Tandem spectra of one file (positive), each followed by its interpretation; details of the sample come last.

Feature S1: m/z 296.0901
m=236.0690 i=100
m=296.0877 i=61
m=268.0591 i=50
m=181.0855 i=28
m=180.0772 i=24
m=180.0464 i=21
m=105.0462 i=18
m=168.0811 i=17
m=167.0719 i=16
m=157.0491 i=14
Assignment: Losses from the precursor: C2H4 to 268.0591, C2H4O2 to 236.0690. No confident formula. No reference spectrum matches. It comes off at 2.9 min.

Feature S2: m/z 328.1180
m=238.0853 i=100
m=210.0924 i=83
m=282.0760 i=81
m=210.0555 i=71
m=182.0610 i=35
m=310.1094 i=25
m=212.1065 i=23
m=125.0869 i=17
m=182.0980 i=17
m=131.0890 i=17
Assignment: C18H18NO5+; most likely C18H17NO5 as [M+H]+. No structure assigned. It comes off at 3.2 min.
Assigned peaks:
310.1094 C18H16NO4+ loss of H2O
282.0760 C16H12NO4+ loss of C2H6O
238.0853 C15H12NO2+ loss of C3H6O3
212.1065 C14H14NO+ loss of C4H4O4
210.0924 C14H12NO+ loss of C4H6O4
210.0555 C13H8NO2+ loss of C5H10O3
182.0610 C12H8NO+ loss of C6H10O4

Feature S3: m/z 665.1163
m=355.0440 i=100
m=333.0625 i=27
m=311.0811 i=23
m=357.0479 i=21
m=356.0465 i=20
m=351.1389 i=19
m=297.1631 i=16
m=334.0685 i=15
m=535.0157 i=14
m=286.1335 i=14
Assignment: Ranked ion formulas (unconfirmed): C29H29O16S+ (score 0.23, explains 80%). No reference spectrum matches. It comes off at 4.3 min.

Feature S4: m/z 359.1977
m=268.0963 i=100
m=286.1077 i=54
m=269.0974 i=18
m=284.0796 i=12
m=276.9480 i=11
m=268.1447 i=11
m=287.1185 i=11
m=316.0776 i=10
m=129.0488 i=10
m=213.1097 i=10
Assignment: Best ion formula, uncertain: C20H27N2O4+. Much of the strong signal is not assigned to this ion. It comes off at 6.0 min.

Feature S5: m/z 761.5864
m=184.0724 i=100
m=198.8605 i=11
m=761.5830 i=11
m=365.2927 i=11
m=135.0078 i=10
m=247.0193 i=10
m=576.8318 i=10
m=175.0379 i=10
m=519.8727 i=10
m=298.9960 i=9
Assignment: Tentatively the lipid PC 34:1 (C42H82NO8P, [M+H]+). The selected precursor is its M+1 isotope peak. It comes off at 6.2 min.

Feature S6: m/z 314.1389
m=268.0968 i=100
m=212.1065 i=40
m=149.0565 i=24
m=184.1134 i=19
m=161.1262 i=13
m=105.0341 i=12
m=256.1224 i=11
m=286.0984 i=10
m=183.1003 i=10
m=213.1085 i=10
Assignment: Tentatively Coumarin 314, CCOC(=O)c1cc2cc3c4c(c2oc1=O)CCCN4CCC3 (C18H19NO4, [M+H]+). It comes off at 6.4 min.
Assigned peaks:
268.0968 C16H14NO3+ loss of C2H6O
212.1065 C14H14NO+ loss of C4H6O3
183.1003 C10H15O3+ loss of C8H5NO
105.0341 C7H5O+
Possible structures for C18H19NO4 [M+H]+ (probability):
Coumarin 314, CCOC(=O)c1cc2cc3c4c(c2oc1=O)CCCN4CCC3: 0.62
not listed: 0.38

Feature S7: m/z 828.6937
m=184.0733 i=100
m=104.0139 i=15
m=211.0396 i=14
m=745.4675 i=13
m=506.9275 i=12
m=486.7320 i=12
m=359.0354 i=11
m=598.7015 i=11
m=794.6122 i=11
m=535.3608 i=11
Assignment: Best ion formula, uncertain: C47H95N3O6P+. Another ion of the same compound would help confirm this. It comes off at 7.7 min.

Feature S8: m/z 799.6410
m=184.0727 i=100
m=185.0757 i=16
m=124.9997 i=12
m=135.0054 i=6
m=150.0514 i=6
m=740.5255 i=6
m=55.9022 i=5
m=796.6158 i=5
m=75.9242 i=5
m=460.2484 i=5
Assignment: Tentatively the lipid PC O-38:3 (C46H88NO7P, [M+H]+). The selected precursor is its M+1 isotope peak. It comes off at 7.9 min.

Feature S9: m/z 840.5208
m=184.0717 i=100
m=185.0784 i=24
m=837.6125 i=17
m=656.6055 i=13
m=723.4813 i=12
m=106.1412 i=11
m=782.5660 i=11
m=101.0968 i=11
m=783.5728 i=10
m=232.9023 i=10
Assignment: No confident formula. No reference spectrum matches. It comes off at 9.0 min.

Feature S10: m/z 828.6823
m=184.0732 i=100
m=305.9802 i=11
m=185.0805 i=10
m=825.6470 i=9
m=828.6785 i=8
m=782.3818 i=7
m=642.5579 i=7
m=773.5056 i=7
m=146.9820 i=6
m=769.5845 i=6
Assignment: Likely the lipid PC O-40:2 (C48H94NO7P, [M+H]+). It comes off at 9.8 min.
Assigned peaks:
828.6785 precursor
642.5579 C38H77NO4P+ loss of C10H18O3
185.0805 C9H13O4+

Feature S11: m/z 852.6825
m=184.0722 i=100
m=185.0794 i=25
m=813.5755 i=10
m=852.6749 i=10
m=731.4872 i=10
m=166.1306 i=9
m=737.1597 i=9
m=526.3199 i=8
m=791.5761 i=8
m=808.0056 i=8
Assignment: Likely the lipid PC O-42:4 (C50H94NO7P, [M+H]+). It comes off at 10.0 min.

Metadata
Acquired on: maXis
Run type: pooled QC
Method: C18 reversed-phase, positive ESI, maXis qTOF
Title: Cross Sectional CF Sputum Samples
Tags: cystic fibrosis, sputum
